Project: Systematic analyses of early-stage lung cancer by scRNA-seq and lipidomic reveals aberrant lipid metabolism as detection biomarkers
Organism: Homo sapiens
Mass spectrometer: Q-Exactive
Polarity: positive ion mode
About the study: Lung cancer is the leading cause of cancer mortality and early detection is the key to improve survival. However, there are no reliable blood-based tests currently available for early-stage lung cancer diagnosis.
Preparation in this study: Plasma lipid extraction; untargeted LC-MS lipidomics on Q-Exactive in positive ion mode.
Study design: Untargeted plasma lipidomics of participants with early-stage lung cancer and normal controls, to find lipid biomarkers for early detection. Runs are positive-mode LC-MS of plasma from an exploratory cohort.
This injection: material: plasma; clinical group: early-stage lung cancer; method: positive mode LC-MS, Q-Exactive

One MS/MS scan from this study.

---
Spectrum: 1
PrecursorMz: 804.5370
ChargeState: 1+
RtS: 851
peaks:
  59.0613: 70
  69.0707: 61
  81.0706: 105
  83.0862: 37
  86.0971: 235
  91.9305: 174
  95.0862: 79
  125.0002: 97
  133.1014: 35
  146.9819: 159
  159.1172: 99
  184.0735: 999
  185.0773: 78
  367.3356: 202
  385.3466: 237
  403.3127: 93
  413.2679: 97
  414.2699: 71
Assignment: Fragments with one fitting formula: 95.0862 C7H11+, 86.0971 C5H12N+, 81.0706 C6H9+, 69.0707 C5H9+, 59.0613 C2H7N2+.
